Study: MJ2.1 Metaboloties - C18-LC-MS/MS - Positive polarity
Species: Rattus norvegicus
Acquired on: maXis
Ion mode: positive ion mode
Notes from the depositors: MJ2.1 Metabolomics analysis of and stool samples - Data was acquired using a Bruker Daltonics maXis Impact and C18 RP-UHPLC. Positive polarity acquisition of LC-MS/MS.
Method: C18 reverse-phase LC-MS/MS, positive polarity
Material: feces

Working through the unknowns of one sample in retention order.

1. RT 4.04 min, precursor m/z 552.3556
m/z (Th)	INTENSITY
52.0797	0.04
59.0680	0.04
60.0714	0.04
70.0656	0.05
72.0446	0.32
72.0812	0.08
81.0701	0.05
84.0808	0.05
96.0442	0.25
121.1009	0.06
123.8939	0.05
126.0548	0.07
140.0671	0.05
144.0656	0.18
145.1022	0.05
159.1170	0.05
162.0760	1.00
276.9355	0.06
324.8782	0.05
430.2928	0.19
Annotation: Tentative formulas, best first: C30H50NO8+, score 0.10. Low-mass fragments fit 144.0656 C6H10NO3+, 121.1009 C9H13+, 72.0812 C4H10N+, 72.0446 C3H6NO+.

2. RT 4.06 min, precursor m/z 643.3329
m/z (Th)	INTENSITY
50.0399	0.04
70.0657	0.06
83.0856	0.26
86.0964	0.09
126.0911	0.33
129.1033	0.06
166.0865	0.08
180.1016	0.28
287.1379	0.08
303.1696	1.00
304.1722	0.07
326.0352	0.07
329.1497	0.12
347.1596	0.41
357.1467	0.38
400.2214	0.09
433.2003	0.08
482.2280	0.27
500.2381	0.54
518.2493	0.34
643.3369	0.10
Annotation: Ion C33H47N4O9+, likely [M+H]+ of C33H46N4O9; structure open. (p = 0.79).
Peak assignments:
643.3369 C33H47N4O9+ precursor
518.2493 C26H36N3O8+ loss of C7H11NO
500.2381 C26H34N3O7+ loss of C7H13NO2
482.2280 C26H32N3O6+ loss of C7H15NO3
433.2003 C27H29O5+
400.2214 C22H30N3O4+
347.1596 C18H23N2O5+
329.1497 C18H21N2O4+
303.1696 C17H23N2O3+
287.1379 C16H19N2O3+
180.1016 C10H14NO2+
166.0865 C9H12NO2+
126.0911 C7H12NO+
86.0964 C5H12N+
83.0856 C6H11+
70.0657 C4H8N+

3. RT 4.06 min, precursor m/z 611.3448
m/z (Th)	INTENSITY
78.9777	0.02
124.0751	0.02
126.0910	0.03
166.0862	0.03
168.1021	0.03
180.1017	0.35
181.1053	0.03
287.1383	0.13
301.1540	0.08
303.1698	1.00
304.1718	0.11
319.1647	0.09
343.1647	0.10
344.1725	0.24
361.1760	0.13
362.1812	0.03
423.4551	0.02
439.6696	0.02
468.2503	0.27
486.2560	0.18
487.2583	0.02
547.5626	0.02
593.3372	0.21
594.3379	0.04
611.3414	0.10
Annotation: Ion C33H47N4O7+, likely [M+H]+ of C33H46N4O7; structure open. Likely class: Tetrapyrroles and derivatives. (p = 0.88).
Peak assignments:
611.3414 C33H47N4O7+ precursor
468.2503 C26H34N3O5+ loss of C7H13NO2
361.1760 C19H25N2O5+
344.1725 C19H24N2O4+•
343.1647 C19H23N2O4+
319.1647 C17H23N2O4+
303.1698 C17H23N2O3+
301.1540 C17H21N2O3+
287.1383 C16H19N2O3+
180.1017 C10H14NO2+

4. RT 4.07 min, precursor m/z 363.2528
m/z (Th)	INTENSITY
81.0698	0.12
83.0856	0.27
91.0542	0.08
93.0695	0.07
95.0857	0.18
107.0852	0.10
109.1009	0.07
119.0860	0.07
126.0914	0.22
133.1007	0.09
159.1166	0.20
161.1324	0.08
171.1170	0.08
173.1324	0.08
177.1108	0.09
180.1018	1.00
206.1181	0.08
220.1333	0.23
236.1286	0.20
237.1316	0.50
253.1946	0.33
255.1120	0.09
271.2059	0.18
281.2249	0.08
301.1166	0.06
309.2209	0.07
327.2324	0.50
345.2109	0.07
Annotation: The ion is C22H35O4+. Some main peaks are unassigned, so the spectrum may be mixed.

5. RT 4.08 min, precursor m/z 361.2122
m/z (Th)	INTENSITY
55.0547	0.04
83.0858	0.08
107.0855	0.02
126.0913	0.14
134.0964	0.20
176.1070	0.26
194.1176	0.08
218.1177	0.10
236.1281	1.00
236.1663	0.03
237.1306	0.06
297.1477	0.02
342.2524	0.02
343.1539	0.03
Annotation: Tentative composition C20H29N2O4+. This scan alone may not settle the call. (p = 0.77).
Peak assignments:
236.1281 C13H18NO3+ loss of C7H11NO
218.1177 C13H16NO2+ loss of C7H13NO2
194.1176 C11H16NO2+ loss of C9H13NO2
176.1070 C11H14NO+ loss of C9H15NO3
134.0964 C9H12N+
126.0913 C7H12NO+
83.0858 C6H11+

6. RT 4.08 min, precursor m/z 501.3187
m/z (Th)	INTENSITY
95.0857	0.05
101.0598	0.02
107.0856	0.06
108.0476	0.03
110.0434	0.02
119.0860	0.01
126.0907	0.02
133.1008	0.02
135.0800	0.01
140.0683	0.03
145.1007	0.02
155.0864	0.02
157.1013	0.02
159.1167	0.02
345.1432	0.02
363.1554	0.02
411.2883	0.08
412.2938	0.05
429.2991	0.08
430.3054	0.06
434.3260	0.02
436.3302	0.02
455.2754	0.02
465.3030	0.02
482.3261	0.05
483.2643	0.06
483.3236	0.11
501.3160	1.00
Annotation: Tentative composition C28H46NaO6+. This scan alone may not settle the call. (p = 0.74).
Peak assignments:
501.3160 C28H46NaO6+ precursor
455.2754 C26H40NaO5+ loss of C2H6O
430.3054 C25H43NaO4+•
412.2938 C25H41NaO3+•
159.1167 C12H15+
157.1013 C12H13+
155.0864 C12H11+
145.1007 C11H13+
135.0800 C9H11O+
133.1008 C10H13+
119.0860 C9H11+
107.0856 C8H11+
101.0598 C5H9O2+
95.0857 C7H11+

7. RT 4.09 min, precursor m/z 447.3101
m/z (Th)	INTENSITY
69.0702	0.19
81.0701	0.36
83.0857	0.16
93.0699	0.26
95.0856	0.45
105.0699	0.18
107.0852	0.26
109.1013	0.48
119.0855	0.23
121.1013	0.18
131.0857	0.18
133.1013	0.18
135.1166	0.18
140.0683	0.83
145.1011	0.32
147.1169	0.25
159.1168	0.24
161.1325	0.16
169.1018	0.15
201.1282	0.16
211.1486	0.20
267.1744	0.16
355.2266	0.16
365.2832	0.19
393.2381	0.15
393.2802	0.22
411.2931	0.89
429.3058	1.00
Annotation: The ion is C27H43O5+. Likely class: Steroids and steroid derivatives. (p = 1.00).
Peak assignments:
393.2802 C27H37O2+ loss of 3 H2O
365.2832 C26H37O+ loss of CH6O4
211.1486 C16H19+
201.1282 C14H17O+
169.1018 C13H13+
161.1325 C12H17+
159.1168 C12H15+
147.1169 C11H15+
145.1011 C11H13+
135.1166 C10H15+
133.1013 C10H13+
131.0857 C10H11+
121.1013 C9H13+
119.0855 C9H11+
109.1013 C8H13+
107.0852 C8H11+
105.0699 C8H9+
95.0856 C7H11+
93.0699 C7H9+
83.0857 C6H11+
81.0701 C6H9+
69.0702 C5H9+

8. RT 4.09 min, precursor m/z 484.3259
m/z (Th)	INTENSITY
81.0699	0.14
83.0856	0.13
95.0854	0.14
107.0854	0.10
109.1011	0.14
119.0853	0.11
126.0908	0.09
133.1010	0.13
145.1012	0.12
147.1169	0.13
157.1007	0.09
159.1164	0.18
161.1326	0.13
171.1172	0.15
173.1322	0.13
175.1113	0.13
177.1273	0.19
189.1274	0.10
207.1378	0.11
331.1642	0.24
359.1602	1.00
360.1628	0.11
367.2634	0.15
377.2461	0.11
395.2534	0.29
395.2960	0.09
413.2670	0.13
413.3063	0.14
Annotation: Tentative composition C26H46NO7+. Another ion of the same compound would help confirm this. (p = 0.54).
Peak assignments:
413.2670 C26H37O4+ loss of H9NO3
367.2634 C25H35O2+ loss of CH11NO5
331.1642 C15H25NO7+•
207.1378 C13H19O2+
189.1274 C13H17O+
177.1273 C12H17O+
175.1113 C12H15O+
173.1322 C13H17+
171.1172 C13H15+
161.1326 C12H17+
159.1164 C12H15+
157.1007 C12H13+
147.1169 C11H15+
145.1012 C11H13+
133.1010 C10H13+
126.0908 C7H12NO+
119.0853 C9H11+
109.1011 C8H13+
107.0854 C8H11+
95.0854 C7H11+
83.0856 C6H11+
81.0699 C6H9+

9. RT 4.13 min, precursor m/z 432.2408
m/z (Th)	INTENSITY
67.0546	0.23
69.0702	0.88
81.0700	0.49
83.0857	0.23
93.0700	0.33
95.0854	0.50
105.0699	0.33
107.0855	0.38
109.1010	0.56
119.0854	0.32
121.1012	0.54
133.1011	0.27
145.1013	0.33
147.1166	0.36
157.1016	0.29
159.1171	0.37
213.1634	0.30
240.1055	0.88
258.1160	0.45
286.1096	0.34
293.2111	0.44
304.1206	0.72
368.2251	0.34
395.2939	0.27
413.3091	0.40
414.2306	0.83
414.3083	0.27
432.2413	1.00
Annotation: Tentative composition C21H38NO6S+. (p = 0.50).
Peak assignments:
432.2413 C21H38NO6S+ precursor
414.2306 C21H36NO5S+ loss of H2O
368.2251 C20H34NO3S+ loss of CH2O2 + H2O
304.1206 C13H22NO5S+ loss of C8H16O
293.2111 C18H29O3+ loss of C3H9NO3S
286.1096 C13H20NO4S+ loss of C8H18O2
258.1160 C12H20NO3S+ loss of C9H18O3
240.1055 C12H18NO2S+ loss of C9H20O4
213.1634 C16H21+
159.1171 C12H15+
157.1016 C12H13+
147.1166 C11H15+
145.1013 C11H13+
133.1011 C10H13+
121.1012 C9H13+
119.0854 C9H11+
109.1010 C8H13+
107.0855 C8H11+
105.0699 C8H9+
95.0854 C7H11+
93.0700 C7H9+
83.0857 C6H11+
81.0700 C6H9+
69.0702 C5H9+
67.0546 C5H7+

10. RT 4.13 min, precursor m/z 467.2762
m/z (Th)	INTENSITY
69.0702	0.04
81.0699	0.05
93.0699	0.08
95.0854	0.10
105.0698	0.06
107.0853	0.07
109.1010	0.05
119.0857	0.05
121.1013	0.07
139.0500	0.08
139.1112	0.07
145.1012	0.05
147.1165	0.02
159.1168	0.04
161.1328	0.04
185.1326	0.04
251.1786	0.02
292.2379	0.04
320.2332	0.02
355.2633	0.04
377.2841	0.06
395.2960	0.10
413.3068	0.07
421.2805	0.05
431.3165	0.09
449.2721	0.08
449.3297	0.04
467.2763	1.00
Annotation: Low-mass fragments fit 161.1328 C12H17+, 159.1168 C12H15+, 147.1165 C11H15+, 145.1012 C11H13+, 139.0500 C6H7N2O2+, 121.1013 C9H13+, 119.0857 C9H11+, 109.1010 C8H13+, 107.0853 C8H11+, 105.0698 C8H9+, 95.0854 C7H11+, 93.0699 C7H9+, 81.0699 C6H9+, 69.0702 C5H9+.

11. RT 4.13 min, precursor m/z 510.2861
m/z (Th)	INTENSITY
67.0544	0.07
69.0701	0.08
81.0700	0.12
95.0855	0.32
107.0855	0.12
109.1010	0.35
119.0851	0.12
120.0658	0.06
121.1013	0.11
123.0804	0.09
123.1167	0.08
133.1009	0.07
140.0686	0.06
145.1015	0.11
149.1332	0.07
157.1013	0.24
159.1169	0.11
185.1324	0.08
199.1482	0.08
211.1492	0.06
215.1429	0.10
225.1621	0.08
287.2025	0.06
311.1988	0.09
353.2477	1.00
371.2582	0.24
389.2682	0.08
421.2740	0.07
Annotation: Tentative formulas, best first: C30H40NO6+, score 0.36. Low-mass fragments fit 159.1169 C12H15+, 157.1013 C12H13+, 149.1332 C11H17+, 145.1015 C11H13+, 133.1009 C10H13+, 123.1167 C9H15+, 121.1013 C9H13+, 120.0658 C4H10NO3+, 119.0851 C9H11+, 109.1010 C8H13+, 107.0855 C8H11+, 95.0855 C7H11+, 81.0700 C6H9+, 69.0701 C5H9+, 67.0544 C5H7+.

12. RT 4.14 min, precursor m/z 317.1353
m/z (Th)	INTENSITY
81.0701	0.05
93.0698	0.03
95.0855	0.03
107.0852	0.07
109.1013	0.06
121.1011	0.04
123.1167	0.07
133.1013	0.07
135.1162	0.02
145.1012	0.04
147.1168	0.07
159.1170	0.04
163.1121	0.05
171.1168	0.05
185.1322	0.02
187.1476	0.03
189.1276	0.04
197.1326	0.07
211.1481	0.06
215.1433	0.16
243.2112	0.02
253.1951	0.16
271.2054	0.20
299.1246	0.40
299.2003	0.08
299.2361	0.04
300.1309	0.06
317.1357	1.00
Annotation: Ion C16H22NaO5+, likely [M+Na]+ of C16H22O5; structure open. (p = 0.77).
Peak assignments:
317.1357 C16H22NaO5+ precursor
299.1246 C16H20NaO4+ loss of H2O
215.1433 C15H19O+ loss of CH3NaO4
197.1326 C15H17+ loss of CH5NaO5
189.1276 C13H17O+ loss of C3H5NaO4
187.1476 C14H19+ loss of C2H3NaO5
185.1322 C14H17+ loss of C2H5NaO5
171.1168 C13H15+ loss of C3H7NaO5
163.1121 C11H15O+ loss of C5H7NaO4
159.1170 C12H15+ loss of C4H7NaO5
147.1168 C11H15+ loss of C5H7NaO5
145.1012 C11H13+ loss of C5H9NaO5
135.1162 C10H15+ loss of C6H7NaO5
133.1013 C10H13+ loss of C6H9NaO5
123.1167 C9H15+ loss of C7H7NaO5
121.1011 C9H13+ loss of C7H9NaO5
109.1013 C8H13+
107.0852 C8H11+
95.0855 C7H11+
93.0698 C7H9+
81.0701 C6H9+

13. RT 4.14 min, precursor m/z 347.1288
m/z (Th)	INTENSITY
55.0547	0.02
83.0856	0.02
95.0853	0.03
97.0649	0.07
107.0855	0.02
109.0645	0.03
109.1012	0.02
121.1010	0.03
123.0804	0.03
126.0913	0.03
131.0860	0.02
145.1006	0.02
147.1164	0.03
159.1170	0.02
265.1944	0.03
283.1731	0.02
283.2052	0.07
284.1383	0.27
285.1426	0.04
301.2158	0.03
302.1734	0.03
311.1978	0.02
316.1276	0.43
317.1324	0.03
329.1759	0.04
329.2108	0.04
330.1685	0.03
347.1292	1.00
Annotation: Low-mass fragments fit 159.1170 C12H15+, 147.1164 C11H15+, 145.1006 C11H13+, 121.1010 C9H13+, 109.1012 C8H13+, 107.0855 C8H11+, 97.0649 C6H9O+, 95.0853 C7H11+, 83.0856 C6H11+.

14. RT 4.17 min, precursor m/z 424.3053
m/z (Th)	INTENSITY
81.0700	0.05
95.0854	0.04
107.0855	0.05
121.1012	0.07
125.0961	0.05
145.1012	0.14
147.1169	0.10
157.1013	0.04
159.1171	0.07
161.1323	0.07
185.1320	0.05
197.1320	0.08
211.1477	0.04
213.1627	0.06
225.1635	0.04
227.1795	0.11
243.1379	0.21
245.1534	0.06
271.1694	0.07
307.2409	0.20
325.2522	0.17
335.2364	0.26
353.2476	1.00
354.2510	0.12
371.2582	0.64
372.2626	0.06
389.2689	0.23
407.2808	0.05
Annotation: [M+NH4]+ of C24H38O5; probably 3-alpha-7-beta-12-keto, CC(CCC(=O)O)C1CCC2C3C(O)CC4CC(O)CCC4(C)C3CC(=O)C12C or a near isomer. Likely class: Steroids and steroid derivatives. (p = 0.83).
Ranked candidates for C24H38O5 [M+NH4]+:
3-alpha-7-beta-12-keto, CC(CCC(=O)O)C1CCC2C3C(O)CC4CC(O)CCC4(C)C3CC(=O)C12C, p=32%
CC(CCC(=O)O)C1CCC2C3C(=O)C(O)C4CC(O)CCC4(C)C3CCC12C, p=5%
3alpha,12beta-Dihydroxy-11-oxo-5beta-cholan-24-oic Acid, CC(CCC(=O)O)C1CCC2C3CCC4CC(O)CCC4(C)C3C(=O)C(O)C12C, p=4%
CC(CCC(=O)O)C1CCC2C3OC(=O)CC4CC(O)CCC4(C)C3CCC12C, p=3%
CC(CCC(=O)O)C1CC(=O)C2C3CCC4CC(O)CCC4(C)C3CC(O)C12C, p=3%
something else, p=53%
Peak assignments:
407.2808 C24H39O5+ loss of NH3
389.2689 C24H37O4+ loss of H2O + NH3
371.2582 C24H35O3+ loss of 2 H2O + NH3
353.2476 C24H33O2+ loss of H9NO3
335.2364 C24H31O+ loss of H11NO4
325.2522 C23H33O+ loss of CH9NO4
307.2409 C23H31+ loss of CH11NO5
227.1795 C17H23+ loss of C7H19NO5
225.1635 C17H21+ loss of C7H21NO5
213.1627 C16H21+
211.1477 C16H19+
197.1320 C15H17+
185.1320 C14H17+
161.1323 C12H17+
159.1171 C12H15+
157.1013 C12H13+
147.1169 C11H15+
145.1012 C11H13+
125.0961 C8H13O+
121.1012 C9H13+
107.0855 C8H11+
95.0854 C7H11+
81.0700 C6H9+

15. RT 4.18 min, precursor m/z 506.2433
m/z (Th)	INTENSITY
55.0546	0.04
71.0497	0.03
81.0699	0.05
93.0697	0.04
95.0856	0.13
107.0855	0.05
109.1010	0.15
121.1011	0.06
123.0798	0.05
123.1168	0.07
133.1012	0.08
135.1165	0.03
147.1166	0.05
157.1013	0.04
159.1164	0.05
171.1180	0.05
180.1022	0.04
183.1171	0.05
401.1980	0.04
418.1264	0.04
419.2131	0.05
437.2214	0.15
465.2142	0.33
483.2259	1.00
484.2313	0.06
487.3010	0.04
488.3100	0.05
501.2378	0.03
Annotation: Low-mass fragments fit 159.1164 C12H15+, 133.1012 C10H13+, 123.1168 C9H15+, 121.1011 C9H13+, 109.1010 C8H13+, 107.0855 C8H11+, 95.0856 C7H11+, 81.0699 C6H9+.

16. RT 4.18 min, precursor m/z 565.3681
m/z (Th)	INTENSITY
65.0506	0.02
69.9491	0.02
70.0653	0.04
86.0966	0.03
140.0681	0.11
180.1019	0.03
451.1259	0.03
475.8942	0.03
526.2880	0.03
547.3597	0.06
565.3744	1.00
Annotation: Mass differences fit H2O to 547.3597. Low-mass fragments fit 86.0966 C5H12N+, 70.0653 C4H8N+. Often a marker: 86.0966 (leucine or isoleucine immonium), 70.0653 (proline immonium); isomers are possible.

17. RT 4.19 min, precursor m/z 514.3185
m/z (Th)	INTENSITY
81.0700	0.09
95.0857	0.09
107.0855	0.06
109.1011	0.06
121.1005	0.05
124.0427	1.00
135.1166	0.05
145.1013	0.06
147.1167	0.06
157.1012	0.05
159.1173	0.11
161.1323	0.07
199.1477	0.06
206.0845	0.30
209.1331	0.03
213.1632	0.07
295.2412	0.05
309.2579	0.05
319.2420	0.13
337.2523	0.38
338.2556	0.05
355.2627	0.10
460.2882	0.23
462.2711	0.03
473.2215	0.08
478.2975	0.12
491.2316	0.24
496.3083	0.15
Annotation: Tentatively CC(CCC(=O)NCCS(C)(=O)=O)C1CCC2C3C(O)CC4CC(O)CCC4(C)C3CC(O)C12C or a related isomer (C27H47NO6S, [M+H]+). Likely class: Steroids and steroid derivatives. (p = 0.51).
Ranked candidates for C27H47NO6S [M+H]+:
CC(CCC(=O)NCCS(C)(=O)=O)C1CCC2C3C(O)CC4CC(O)CCC4(C)C3CC(O)C12C, p=25%
CC(CCC(=O)NCCS(C)(=O)=O)C1CCC2C3C(O)C(O)C4CC(O)CCC4(C)C3CCC12C (in silico), p=6%
something else, p=69%
Peak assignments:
496.3083 C27H46NO5S+ loss of H2O
478.2975 C27H44NO4S+ loss of 2 H2O
460.2882 C27H42NO3S+ loss of 3 H2O
355.2627 C24H35O2+ loss of C3H13NO4S
337.2523 C24H33O+ loss of C3H15NO5S
319.2420 C24H31+ loss of C3H17NO6S
213.1632 C16H21+
206.0845 C8H16NO3S+
199.1477 C15H19+
161.1323 C12H17+
159.1173 C12H15+
157.1012 C12H13+
147.1167 C11H15+
145.1013 C11H13+
135.1166 C10H15+
124.0427 C3H10NO2S+
121.1005 C9H13+
109.1011 C8H13+
107.0855 C8H11+
95.0857 C7H11+
81.0700 C6H9+

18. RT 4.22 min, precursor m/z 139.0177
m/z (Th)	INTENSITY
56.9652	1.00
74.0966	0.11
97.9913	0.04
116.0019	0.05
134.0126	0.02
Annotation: Reads as inorganic or metal-containing ion. (p = 0.80)

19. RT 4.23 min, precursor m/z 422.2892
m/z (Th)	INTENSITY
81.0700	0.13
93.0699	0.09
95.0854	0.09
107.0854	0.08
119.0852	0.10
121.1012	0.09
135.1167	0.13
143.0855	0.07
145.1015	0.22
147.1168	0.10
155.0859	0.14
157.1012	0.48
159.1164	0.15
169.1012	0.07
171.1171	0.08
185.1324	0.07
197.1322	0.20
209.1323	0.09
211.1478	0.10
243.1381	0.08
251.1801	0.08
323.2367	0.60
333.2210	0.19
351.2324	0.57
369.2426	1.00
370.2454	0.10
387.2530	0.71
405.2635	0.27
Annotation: Tentatively 3a-7,12-diketo-cholanic-acid, CC(CCC(=O)O)C1CCC2C3C(=O)CC4CC(O)CCC4(C)C3CC(=O)C12C or a related isomer (C24H36O5, [M+NH4]+). (p = 0.64).
Ranked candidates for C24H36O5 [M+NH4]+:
3a-7,12-diketo-cholanic-acid, CC(CCC(=O)O)C1CCC2C3C(=O)CC4CC(O)CCC4(C)C3CC(=O)C12C, p=33%
3alpha-Hydroxy-1,7-dioxo-5beta-cholan-24-oic Acid, CC(CCC(=O)O)C1CCC2C3C(=O)CC4CC(O)CC(=O)C4(C)C3CCC12C, p=5%
CC(CCC(=O)O)C1CCC2C3CC(=O)C4CC(=O)CCC4(C)C3CC(O)C12C, p=3%
something else, p=59%
Peak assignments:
405.2635 C24H37O5+ loss of NH3
387.2530 C24H35O4+ loss of H2O + NH3
369.2426 C24H33O3+ loss of 2 H2O + NH3
351.2324 C24H31O2+ loss of H9NO3
333.2210 C24H29O+ loss of H11NO4
323.2367 C23H31O+ loss of CH9NO4
211.1478 C16H19+
209.1323 C16H17+
197.1322 C15H17+
185.1324 C14H17+
171.1171 C13H15+
169.1012 C13H13+
159.1164 C12H15+
157.1012 C12H13+
155.0859 C12H11+
147.1168 C11H15+
145.1015 C11H13+
143.0855 C11H11+
135.1167 C10H15+
121.1012 C9H13+
119.0852 C9H11+
107.0854 C8H11+
95.0854 C7H11+
93.0699 C7H9+
81.0700 C6H9+
